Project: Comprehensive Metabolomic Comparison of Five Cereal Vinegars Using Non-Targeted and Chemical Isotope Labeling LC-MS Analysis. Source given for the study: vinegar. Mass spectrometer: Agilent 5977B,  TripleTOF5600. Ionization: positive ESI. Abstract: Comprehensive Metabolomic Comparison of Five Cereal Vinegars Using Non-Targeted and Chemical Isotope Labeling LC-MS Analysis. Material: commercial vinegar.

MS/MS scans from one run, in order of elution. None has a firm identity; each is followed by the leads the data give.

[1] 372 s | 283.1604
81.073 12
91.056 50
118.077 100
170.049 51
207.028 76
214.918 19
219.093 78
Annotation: Best ion formula, uncertain: C12H24N2NaO4+. Another ion of the same compound would help confirm this.

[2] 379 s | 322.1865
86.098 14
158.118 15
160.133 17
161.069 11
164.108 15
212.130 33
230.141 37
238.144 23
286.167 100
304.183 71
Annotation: Best ion formula, uncertain: C14H28NO7+.
Fragment ions: 158.118: C8H16NO2+ | 160.133: C8H18NO2+ | 164.108: C10H14NO+ | 230.141: C11H20NO4+ | 238.144: C13H20NO3+ | 286.167: C14H24NO5+

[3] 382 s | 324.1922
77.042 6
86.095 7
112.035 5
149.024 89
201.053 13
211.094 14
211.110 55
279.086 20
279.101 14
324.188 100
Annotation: Candidate ion formulas, none certain: C14H31NO5P+, score 0.37; C16H26N3O4+, score 0.11.

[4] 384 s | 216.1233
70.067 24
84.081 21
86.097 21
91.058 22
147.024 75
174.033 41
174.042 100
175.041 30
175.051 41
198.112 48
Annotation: Best ion formula, uncertain: C10H18NO4+.

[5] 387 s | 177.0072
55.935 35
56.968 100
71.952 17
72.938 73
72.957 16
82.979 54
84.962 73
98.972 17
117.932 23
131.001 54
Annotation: Likely inorganic or metal-containing ion.

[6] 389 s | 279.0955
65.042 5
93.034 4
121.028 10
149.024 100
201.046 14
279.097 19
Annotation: The ion is C18H16OP+. Much of the strong signal is not assigned to this ion.

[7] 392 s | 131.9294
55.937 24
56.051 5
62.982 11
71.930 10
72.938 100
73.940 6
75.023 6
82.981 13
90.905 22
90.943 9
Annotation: Likely inorganic or metal-containing ion.

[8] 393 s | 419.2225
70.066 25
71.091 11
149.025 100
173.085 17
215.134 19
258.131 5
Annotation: Best ion formula, uncertain: C18H33N4O5S+. What was isolated is the M+2 isotope of that ion.

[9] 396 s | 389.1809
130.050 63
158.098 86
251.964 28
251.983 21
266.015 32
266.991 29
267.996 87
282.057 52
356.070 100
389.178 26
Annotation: Low-mass fragments fit 158.098 C11H12N+, 130.050 C5H8NO3+.

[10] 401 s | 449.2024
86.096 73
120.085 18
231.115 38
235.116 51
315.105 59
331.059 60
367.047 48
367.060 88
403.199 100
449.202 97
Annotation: Losses from the precursor: CH2O2 to 403.199. Low-mass fragments fit 86.096 C5H12N+.

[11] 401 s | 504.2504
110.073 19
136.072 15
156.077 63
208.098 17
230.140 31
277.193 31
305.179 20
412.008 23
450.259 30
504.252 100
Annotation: No annotation.

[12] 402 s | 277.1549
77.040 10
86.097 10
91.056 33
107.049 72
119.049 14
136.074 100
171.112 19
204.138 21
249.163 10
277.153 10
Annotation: Best ion formula, uncertain: C15H21N2O3+. This scan alone may not settle the call.

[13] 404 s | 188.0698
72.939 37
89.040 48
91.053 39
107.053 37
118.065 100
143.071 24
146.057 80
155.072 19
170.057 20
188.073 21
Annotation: The ion is C11H10NO2+.

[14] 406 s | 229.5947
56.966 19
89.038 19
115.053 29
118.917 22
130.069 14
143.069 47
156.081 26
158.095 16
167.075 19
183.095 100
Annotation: Unassigned.

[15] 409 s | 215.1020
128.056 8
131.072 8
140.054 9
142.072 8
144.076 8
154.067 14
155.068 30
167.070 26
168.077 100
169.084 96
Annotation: Low-mass fragments fit 144.076 C5H10N3O2+.
